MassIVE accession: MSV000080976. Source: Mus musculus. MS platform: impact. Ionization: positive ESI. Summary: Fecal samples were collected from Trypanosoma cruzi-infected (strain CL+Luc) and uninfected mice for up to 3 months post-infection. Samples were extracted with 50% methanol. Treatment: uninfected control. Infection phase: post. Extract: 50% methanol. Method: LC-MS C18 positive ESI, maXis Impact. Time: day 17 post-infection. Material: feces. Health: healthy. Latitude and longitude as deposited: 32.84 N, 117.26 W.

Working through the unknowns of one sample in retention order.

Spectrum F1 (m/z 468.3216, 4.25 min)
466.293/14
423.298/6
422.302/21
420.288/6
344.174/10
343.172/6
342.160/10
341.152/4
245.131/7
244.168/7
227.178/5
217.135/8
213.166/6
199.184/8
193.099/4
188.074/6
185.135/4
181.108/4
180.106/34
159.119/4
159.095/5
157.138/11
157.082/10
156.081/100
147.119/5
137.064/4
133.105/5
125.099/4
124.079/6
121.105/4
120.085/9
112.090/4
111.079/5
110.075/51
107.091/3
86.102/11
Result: Ion formula probably C28H42N3O3+. This scan alone may not settle the call.

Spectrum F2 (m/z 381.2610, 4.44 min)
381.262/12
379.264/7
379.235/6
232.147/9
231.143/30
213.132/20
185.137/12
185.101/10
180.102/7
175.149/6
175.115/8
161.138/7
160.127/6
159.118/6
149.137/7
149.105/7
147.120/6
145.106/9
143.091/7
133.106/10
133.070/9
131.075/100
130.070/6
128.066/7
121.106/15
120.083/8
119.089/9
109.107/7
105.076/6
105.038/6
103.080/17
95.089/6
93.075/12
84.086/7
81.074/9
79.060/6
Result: Not annotated.

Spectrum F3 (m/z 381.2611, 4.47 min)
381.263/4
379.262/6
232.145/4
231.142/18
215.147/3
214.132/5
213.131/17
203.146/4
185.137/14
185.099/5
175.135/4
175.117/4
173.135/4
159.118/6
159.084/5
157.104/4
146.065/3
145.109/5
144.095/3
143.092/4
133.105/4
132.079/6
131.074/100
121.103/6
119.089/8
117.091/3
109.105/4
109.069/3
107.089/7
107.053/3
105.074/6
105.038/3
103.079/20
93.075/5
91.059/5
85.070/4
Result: No confident match or formula.

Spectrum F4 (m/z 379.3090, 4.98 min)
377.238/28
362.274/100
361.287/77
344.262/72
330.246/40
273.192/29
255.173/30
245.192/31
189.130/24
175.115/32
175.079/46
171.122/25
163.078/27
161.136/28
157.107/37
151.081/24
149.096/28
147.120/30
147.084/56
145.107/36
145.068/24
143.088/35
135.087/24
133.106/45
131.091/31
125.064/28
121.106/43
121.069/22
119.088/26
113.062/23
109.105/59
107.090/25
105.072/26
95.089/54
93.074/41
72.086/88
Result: No confident match or formula.

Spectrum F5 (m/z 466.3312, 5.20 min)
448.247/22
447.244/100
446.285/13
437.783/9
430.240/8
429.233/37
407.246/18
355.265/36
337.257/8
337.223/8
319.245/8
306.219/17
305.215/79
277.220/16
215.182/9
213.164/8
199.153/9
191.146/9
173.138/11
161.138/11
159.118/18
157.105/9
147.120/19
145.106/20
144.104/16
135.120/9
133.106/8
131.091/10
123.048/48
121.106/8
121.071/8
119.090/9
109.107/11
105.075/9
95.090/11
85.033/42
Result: Not annotated.

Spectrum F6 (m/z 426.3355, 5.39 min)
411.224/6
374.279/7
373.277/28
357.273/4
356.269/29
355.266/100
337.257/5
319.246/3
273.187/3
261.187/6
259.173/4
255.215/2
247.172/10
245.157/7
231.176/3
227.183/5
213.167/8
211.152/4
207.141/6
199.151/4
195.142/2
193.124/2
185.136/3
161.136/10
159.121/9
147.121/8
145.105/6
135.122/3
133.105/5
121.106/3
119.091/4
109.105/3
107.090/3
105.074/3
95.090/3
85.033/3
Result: Formula candidates: C23H44N3O4+, score 0.14; C28H44NO2+, score 0.10.

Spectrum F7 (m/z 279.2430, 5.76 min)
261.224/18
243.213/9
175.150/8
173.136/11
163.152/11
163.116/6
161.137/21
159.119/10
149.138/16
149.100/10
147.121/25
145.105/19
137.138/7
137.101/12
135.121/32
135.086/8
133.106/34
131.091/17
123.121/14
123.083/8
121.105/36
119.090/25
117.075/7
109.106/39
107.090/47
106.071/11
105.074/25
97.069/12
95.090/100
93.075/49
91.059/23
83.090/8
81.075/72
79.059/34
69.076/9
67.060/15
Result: No annotation.

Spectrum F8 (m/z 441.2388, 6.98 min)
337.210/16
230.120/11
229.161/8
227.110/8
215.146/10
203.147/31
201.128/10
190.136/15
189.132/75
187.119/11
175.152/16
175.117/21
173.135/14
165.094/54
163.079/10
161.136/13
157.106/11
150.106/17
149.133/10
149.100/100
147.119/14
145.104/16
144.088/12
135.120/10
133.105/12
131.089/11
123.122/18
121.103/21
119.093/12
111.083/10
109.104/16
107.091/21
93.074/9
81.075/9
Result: Unassigned.

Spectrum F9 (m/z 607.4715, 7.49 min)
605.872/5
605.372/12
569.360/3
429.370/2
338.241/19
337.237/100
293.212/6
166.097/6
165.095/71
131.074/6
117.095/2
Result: Ion formula probably C38H64NaO4+. Another ion of the same compound would help confirm this.

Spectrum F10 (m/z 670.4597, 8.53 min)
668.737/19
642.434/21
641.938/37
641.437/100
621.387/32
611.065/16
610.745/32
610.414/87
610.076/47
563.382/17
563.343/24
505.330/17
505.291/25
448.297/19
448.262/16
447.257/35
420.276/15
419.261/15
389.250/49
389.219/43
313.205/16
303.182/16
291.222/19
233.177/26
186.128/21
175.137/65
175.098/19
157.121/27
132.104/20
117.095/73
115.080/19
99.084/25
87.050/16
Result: Mass differences fit C2H4 to 642.434.

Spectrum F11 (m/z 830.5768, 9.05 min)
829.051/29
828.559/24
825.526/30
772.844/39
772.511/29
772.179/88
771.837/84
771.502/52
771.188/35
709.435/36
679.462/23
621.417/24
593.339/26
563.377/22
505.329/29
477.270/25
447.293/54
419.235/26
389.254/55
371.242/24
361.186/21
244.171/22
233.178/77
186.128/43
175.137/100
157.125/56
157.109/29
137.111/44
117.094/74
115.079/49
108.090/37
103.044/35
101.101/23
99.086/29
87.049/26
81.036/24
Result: Mass differences fit C3H9N to 771.502.

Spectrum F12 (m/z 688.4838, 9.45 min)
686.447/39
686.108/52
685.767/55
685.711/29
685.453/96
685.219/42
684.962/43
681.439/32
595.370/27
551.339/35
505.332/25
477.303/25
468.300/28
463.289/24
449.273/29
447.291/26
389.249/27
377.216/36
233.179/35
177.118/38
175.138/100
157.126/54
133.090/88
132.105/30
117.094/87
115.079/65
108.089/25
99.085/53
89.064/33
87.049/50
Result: Ion formula probably C33H70NO13+. This spectrum alone may not be enough to confirm it.

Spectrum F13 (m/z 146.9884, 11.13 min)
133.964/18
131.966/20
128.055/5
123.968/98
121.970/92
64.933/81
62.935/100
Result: Reads as inorganic or metal-containing ion. (p = 0.80)

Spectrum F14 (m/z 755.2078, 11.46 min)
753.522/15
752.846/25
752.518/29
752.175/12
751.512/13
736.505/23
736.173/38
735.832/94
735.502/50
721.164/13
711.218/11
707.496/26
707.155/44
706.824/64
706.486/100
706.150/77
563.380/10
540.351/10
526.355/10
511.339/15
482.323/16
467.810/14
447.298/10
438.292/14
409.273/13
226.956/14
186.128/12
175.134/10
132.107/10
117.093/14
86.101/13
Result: Mass differences fit CO2 to 711.218.

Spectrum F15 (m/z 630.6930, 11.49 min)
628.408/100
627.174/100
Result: Reads as inorganic or metal-containing ion. This scan alone may not settle the call. (p = 0.69)

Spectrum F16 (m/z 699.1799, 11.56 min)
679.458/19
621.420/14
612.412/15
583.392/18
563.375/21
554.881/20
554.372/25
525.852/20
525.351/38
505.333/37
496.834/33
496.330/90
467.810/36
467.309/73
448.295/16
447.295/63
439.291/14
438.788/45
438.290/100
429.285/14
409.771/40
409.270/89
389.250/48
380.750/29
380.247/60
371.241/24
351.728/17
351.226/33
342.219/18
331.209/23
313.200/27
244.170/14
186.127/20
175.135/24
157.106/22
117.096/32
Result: Not annotated.
